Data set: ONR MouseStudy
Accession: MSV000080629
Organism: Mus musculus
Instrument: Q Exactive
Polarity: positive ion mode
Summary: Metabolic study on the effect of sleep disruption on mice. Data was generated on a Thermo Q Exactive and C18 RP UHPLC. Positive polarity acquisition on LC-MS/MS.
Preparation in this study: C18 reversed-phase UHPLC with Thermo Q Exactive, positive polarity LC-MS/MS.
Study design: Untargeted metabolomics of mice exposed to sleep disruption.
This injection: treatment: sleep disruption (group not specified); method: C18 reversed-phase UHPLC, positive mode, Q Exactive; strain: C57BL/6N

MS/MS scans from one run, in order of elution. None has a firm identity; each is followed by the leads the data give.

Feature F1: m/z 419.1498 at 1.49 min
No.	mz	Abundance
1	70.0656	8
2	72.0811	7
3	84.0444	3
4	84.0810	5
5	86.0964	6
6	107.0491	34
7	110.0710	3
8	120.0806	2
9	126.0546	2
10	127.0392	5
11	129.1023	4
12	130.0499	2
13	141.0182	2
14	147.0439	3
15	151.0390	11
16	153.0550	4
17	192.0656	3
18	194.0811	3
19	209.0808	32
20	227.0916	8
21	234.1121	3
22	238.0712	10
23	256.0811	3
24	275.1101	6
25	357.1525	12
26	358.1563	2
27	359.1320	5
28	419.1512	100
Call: Low-mass fragments fit 153.0550 C8H9O3+, 130.0499 C5H8NO3+, 127.0392 C6H7O3+, 120.0806 C8H10N+, 110.0710 C5H8N3+, 86.0964 C5H12N+, 84.0810 C5H10N+, 84.0444 C4H6NO+, 72.0811 C4H10N+, 70.0656 C4H8N+. Possible markers: 86.0964 (leucine or isoleucine immonium), 70.0656 (proline immonium).

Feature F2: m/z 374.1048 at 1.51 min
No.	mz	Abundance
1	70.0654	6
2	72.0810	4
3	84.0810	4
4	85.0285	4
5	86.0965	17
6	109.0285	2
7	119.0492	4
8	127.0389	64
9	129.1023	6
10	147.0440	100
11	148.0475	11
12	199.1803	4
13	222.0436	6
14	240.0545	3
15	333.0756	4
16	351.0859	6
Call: Low-mass fragments fit 86.0965 C5H12N+, 70.0654 C4H8N+. Possible markers: 86.0965 (leucine or isoleucine immonium).

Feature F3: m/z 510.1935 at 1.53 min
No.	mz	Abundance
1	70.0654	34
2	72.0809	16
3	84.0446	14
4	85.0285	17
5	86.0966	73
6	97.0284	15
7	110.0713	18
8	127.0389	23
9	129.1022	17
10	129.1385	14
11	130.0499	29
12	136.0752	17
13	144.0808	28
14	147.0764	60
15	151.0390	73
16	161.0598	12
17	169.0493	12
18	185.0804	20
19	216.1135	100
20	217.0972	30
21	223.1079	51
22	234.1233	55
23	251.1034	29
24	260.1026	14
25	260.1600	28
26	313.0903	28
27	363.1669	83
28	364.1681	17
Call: Candidate ion formulas, none certain: C19H32N3O13+ 0.11. Low-mass fragments fit 147.0764 C5H11N2O3+, 144.0808 C10H10N+, 130.0499 C5H8NO3+, 129.1385 C7H17N2+, 86.0966 C5H12N+, 85.0285 C4H5O2+, 84.0446 C4H6NO+, 72.0809 C4H10N+, 70.0654 C4H8N+. Possible markers: 86.0966 (leucine or isoleucine immonium), 70.0654 (proline immonium).

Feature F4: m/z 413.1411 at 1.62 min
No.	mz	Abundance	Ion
1	69.0338	5	C4H5O+
2	70.0654	11	C4H8N+
3	73.0650	23	C4H9O+
4	81.0335	6	C5H5O+
5	84.0808	4	C5H10N+
6	85.0285	59	C4H5O2+
7	86.0965	6	C5H12N+
8	97.0284	16	C5H5O2+
9	99.0440	11	C5H7O2+
10	101.0597	15	C5H9O2+
11	103.0389	70	C4H7O3+
12	109.0284	11	C6H5O2+
13	120.0654	16	C4H10NO3+
14	127.0389	100	C6H7O3+
15	136.0617	90	C5H6N5+
16	145.0495	49	C6H9O4+
17	162.0410	71	C6H4N5O+
18	163.0599	36	C6H11O5+
19	186.0872	14	C7H12N3O3+
20	187.0599	6	C8H11O5+
21	199.0959	5	C10H15O4+
22	235.1176	4
23	259.1173	30
24	271.0807	6
25	281.0987	61	C10H13N6O4+
26	282.1017	8
27	307.1015	6
28	379.1598	5
Call: [M+H]+ of C15H20N6O8; best candidate, uncertain: N6-Threonylcarbamoyladenosine, CC(O)C(NC(=O)Nc1ncnc2c1ncn2C1OC(CO)C(O)C1O)C(=O)O. Likely class: Purine nucleosides.
Ranked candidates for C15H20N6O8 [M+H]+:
- N6-Threonylcarbamoyladenosine, CC(O)C(NC(=O)Nc1ncnc2c1ncn2C1OC(CO)C(O)C1O)C(=O)O (0.65)
- CC(O)C(NC(=O)Nc1ncnc2nc[nH]c12)C(=O)OC1OC(CO)C(O)C1O (0.04)
- something else (0.31)

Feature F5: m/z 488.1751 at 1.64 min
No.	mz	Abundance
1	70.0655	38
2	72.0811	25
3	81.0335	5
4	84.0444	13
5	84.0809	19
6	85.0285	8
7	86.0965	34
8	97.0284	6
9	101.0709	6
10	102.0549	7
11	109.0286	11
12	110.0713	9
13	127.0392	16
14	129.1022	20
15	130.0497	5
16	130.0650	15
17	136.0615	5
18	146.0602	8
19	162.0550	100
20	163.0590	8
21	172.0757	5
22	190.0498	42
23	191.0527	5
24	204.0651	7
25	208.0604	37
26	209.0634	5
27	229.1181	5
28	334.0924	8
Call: Low-mass fragments fit 130.0650 C9H8N+, 130.0497 C5H8NO3+, 127.0392 C6H7O3+, 109.0286 C6H5O2+, 102.0549 C4H8NO2+, 101.0709 C4H9N2O+, 86.0965 C5H12N+, 85.0285 C4H5O2+, 84.0809 C5H10N+, 84.0444 C4H6NO+, 72.0811 C4H10N+, 70.0655 C4H8N+. Possible markers: 130.0650 (indole methylene), 86.0965 (leucine or isoleucine immonium), 84.0809 (lysine or pipecolate immonium).

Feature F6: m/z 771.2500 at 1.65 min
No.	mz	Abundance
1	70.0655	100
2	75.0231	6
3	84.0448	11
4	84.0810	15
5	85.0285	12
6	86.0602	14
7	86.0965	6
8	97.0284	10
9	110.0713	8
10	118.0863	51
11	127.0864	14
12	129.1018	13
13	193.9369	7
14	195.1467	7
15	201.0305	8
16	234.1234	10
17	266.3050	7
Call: Low-mass fragments fit 118.0863 C5H12NO2+, 86.0965 C5H12N+, 86.0602 C4H8NO+, 85.0285 C4H5O2+, 84.0810 C5H10N+, 84.0448 C4H6NO+, 70.0655 C4H8N+. Possible markers: 84.0810 (lysine or pipecolate immonium), 70.0655 (proline immonium).

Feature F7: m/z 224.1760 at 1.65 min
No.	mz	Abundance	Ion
1	58.0656	4	C3H8N+
2	60.0812	2	C3H10N+
3	79.0543	3	C6H7+
4	81.0702	2	C6H9+
5	84.0445	3	C4H6NO+
6	86.0965	10	C5H12N+
7	91.0541	2
8	93.0699	10	C7H9+
9	109.0760	48	C6H9N2+
10	110.0600	2
11	110.0794	3
12	119.0490	2
13	121.0648	10	C8H9O+
14	126.0219	4
15	126.1026	25	C6H12N3+ (C6H10O lost)
16	127.1059	2
17	133.0648	5
18	158.9966	2
19	161.0598	7
20	163.0503	4
21	164.0706	2
22	165.0547	11
23	197.1276	3
24	205.0496	2
25	206.0817	2
26	207.0776	2
27	208.0603	7
28	224.1759	100	C12H22N3O+ precursor
Call: Best ion formula, uncertain: C12H22N3O+. The call may need more than this one scan.

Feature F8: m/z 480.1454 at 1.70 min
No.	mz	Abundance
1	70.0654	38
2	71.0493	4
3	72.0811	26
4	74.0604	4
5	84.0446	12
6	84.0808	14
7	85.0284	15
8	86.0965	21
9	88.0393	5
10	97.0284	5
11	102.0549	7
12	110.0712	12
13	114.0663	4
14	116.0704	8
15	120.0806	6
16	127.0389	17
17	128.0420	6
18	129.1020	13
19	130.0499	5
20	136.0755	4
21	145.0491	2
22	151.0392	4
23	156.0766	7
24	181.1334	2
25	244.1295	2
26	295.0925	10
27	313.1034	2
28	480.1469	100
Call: Candidate ion formulas, none certain: C17H26N3O13+ 0.22. Low-mass fragments fit 156.0766 C6H10N3O2+, 130.0499 C5H8NO3+, 120.0806 C8H10N+, 116.0704 C5H10NO2+, 102.0549 C4H8NO2+, 88.0393 C3H6NO2+, 86.0965 C5H12N+, 85.0284 C4H5O2+, 84.0808 C5H10N+, 84.0446 C4H6NO+, 74.0604 C3H8NO+, 72.0811 C4H10N+, 71.0493 C4H7O+, 70.0654 C4H8N+. Possible markers: 120.0806 (phenylalanine immonium), 86.0965 (leucine or isoleucine immonium), 84.0808 (lysine or pipecolate immonium).

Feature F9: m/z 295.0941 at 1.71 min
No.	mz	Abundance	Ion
1	70.0655	6
2	72.0811	5
3	84.0445	12	C4H6NO+
4	84.0808	8
5	85.0285	3
6	86.0965	19
7	108.0556	7	C5H6N3+
8	119.0490	3
9	120.0444	78	C7H6NO+
10	120.0808	42
11	121.0478	6
12	121.0647	3
13	121.0838	4
14	129.1023	5
15	130.0492	5
16	132.1020	3
17	136.0758	34
18	139.0753	3
19	166.0863	20
20	176.0566	88	C7H6N5O+
21	177.0605	6
22	182.0807	4
23	186.0917	3
24	197.0573	18	C9H5N6+ (C5H6O2 lost)
25	232.0975	4
26	243.0182	3
27	278.1010	3
28	295.0934	100	C14H11N6O2+ precursor
Call: [M+H-H2O]+ of C14H12N6O3; best candidate, uncertain: Pteroic acid, Nc1nc(O)c2nc(CNc3ccc(C(=O)O)cc3)cnc2n1. A better scan would help confirm this.
Ranked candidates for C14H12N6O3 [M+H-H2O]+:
- Pteroic acid, Nc1nc(O)c2nc(CNc3ccc(C(=O)O)cc3)cnc2n1 (0.54)
- something else (0.46)

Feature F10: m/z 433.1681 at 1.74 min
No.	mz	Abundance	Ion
1	70.0654	5
2	72.0810	2
3	84.0808	3
4	85.0285	8	C4H5O2+
5	86.0965	7
6	97.0284	3
7	99.0441	2
8	103.0390	7	C4H7O3+
9	127.0389	100	C6H7O3+
10	128.0423	7
11	129.1021	4
12	145.0497	5	C6H9O4+
13	181.0494	9	C9H9O4+
14	289.1250	3
15	371.1677	9	C16H28NaO8+ (CH2O3 lost)
16	373.1473	3
17	433.1674	57	C17H30NaO11+ precursor
Call: Likely formula C17H30O11 ([M+Na]+, ion C17H30NaO11+). Likely class: Saccharolipids. This ion alone may not settle the call.

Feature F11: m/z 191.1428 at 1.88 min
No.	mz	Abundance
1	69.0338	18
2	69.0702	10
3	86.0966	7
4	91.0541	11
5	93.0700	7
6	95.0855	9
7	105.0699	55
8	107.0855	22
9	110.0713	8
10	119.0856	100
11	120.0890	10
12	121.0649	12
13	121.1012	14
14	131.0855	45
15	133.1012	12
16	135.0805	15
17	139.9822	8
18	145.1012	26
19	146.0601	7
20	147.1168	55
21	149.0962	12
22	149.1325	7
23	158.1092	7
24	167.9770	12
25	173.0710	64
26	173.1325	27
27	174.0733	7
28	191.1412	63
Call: Mass differences fit H2O to 173.1325, C3H6 to 149.0962, C2H6O to 145.1012, C4H8 to 135.0805. Low-mass fragments fit 173.1325 C13H17+, 149.1325 C11H17+, 149.0962 C10H13O+, 147.1168 C11H15+, 145.1012 C11H13+, 133.1012 C10H13+, 131.0855 C10H11+, 121.1012 C9H13+, 119.0856 C9H11+, 107.0855 C8H11+, 105.0699 C8H9+, 95.0855 C7H11+, 93.0700 C7H9+, 91.0541 C7H7+, 69.0702 C5H9+, 69.0338 C4H5O+.

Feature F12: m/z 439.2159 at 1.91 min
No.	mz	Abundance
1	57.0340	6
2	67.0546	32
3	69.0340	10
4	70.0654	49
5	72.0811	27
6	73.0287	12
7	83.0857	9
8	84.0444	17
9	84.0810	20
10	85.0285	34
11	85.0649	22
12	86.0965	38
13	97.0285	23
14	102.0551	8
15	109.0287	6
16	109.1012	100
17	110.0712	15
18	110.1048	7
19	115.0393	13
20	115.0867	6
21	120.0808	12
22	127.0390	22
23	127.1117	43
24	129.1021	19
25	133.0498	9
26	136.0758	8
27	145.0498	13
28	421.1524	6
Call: Low-mass fragments fit 136.0758 C8H10NO+, 120.0808 C8H10N+, 115.0867 C5H11N2O+, 115.0393 C5H7O3+, 109.1012 C8H13+, 109.0287 C6H5O2+, 102.0551 C4H8NO2+, 86.0965 C5H12N+, 85.0649 C5H9O+, 85.0285 C4H5O2+, 84.0810 C5H10N+, 84.0444 C4H6NO+, 83.0857 C6H11+, 73.0287 C3H5O2+, 72.0811 C4H10N+, 70.0654 C4H8N+, 69.0340 C4H5O+, 67.0546 C5H7+, 57.0340 C3H5O+. Possible markers: 86.0965 (leucine or isoleucine immonium), 84.0810 (lysine or pipecolate immonium), 84.0444 (glutamate or glutamine fragment).

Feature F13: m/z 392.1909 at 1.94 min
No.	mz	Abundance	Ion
1	70.0654	31
2	72.0811	16
3	84.0445	12
4	84.0809	10
5	85.0285	7	C4H5O2+
6	86.0965	23
7	107.0491	6	C7H7O+
8	116.0704	6
9	120.0807	14
10	129.1022	10
11	136.0756	9
12	149.0233	30	C8H5O3+
13	163.0755	16	C10H11O2+
14	167.0702	29	C9H11O3+
15	182.0813	7	C9H12NO3+
16	195.1015	56	C11H15O3+
17	196.1052	6
18	204.0880	9
19	213.1121	51	C11H17O4+
20	214.1152	6
21	216.0881	100
22	230.1033	8	C10H16NO5+
23	240.0878	33
24	246.0986	7	C10H16NO6+
25	268.0827	8
26	272.1145	6
27	300.1085	83
28	361.1256	8
Call: The ion is C17H30NO9+.

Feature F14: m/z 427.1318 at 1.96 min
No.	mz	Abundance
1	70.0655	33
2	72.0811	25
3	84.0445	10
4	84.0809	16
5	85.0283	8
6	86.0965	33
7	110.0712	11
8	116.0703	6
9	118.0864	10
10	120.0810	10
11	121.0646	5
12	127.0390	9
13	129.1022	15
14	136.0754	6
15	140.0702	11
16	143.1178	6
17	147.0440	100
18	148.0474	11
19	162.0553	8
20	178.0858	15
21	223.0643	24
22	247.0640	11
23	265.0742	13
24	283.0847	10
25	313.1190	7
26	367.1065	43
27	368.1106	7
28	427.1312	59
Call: Low-mass fragments fit 120.0810 C8H10N+, 118.0864 C5H12NO2+, 116.0703 C5H10NO2+, 86.0965 C5H12N+, 85.0283 C4H5O2+, 84.0809 C5H10N+, 84.0445 C4H6NO+, 72.0811 C4H10N+, 70.0655 C4H8N+. Possible markers: 86.0965 (leucine or isoleucine immonium), 84.0809 (lysine or pipecolate immonium), 70.0655 (proline immonium).

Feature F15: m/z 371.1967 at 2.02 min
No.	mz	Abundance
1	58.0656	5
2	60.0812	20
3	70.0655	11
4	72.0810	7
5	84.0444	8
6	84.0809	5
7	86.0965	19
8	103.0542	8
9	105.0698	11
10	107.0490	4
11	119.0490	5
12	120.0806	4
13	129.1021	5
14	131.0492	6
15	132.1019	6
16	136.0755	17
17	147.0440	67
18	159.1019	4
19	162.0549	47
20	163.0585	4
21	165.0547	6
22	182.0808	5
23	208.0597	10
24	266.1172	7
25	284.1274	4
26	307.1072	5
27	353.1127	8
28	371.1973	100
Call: Candidate ion formulas, none certain: C21H27N2O4+ 0.62. Top candidate: [M+H]+ of C21H26N2O4. Under C21H27N2O4+: fragments: 284.1274 C17H18NO3+, 266.1172 C17H16NO2+, 208.0597 C10H10NO4+, 182.0808 C9H12NO3+, 165.0547 C9H9O3+, 162.0549 C9H8NO2+, 159.1019 C8H15O3+, 147.0440 C9H7O2+, 136.0755 C8H10NO+, 132.1019 C6H14NO2+, 131.0492 C9H7O+, 129.1021 C6H13N2O+, 120.0806 C8H10N+, 119.0490 C8H7O+, 107.0490 C7H7O+, 105.0698 C8H9+, 103.0542 C8H7+, 86.0965 C5H12N+, 84.0809 C5H10N+, 84.0444 C4H6NO+, 72.0810 C4H10N+, 70.0655 C4H8N+, 60.0812 C3H10N+, 58.0656 C3H8N+.

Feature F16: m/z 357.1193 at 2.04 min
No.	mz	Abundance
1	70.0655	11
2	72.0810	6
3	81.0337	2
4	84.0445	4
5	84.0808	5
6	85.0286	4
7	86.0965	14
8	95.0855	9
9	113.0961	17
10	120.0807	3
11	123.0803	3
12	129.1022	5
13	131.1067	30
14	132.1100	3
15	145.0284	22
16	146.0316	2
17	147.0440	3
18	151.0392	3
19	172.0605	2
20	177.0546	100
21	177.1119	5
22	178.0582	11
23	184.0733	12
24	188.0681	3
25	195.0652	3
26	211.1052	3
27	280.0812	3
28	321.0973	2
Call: Candidate ion formulas, none certain: C17H17N4O5+ 0.42. Low-mass fragments fit 95.0855 C7H11+, 86.0965 C5H12N+, 72.0810 C4H10N+, 70.0655 C4H8N+.

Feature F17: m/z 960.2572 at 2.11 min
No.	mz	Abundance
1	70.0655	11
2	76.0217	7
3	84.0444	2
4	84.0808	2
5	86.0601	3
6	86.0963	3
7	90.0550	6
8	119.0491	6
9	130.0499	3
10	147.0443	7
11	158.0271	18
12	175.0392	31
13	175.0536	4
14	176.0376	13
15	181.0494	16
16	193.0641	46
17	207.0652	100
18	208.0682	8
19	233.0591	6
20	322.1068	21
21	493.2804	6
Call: Low-mass fragments fit 90.0550 C3H8NO2+, 70.0655 C4H8N+.

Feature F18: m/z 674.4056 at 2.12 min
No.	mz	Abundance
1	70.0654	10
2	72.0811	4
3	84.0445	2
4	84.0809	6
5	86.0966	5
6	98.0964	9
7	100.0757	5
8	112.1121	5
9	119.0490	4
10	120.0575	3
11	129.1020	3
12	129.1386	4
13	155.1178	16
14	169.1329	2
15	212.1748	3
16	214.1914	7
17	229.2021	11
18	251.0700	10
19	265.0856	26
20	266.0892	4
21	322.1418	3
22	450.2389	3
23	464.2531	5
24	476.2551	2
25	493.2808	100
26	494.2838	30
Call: Low-mass fragments fit 98.0964 C6H12N+, 86.0966 C5H12N+, 84.0809 C5H10N+, 70.0654 C4H8N+.

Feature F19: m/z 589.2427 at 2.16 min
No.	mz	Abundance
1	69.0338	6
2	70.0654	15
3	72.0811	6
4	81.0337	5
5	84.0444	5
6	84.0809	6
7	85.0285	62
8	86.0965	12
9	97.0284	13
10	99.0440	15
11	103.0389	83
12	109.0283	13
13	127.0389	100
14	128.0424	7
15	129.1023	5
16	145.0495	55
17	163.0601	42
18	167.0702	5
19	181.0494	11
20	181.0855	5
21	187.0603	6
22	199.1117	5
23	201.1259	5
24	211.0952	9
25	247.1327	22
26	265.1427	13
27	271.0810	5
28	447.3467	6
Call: Low-mass fragments fit 103.0389 C4H7O3+, 86.0965 C5H12N+, 85.0285 C4H5O2+, 84.0809 C5H10N+, 81.0337 C5H5O+, 72.0811 C4H10N+, 70.0654 C4H8N+, 69.0338 C4H5O+.
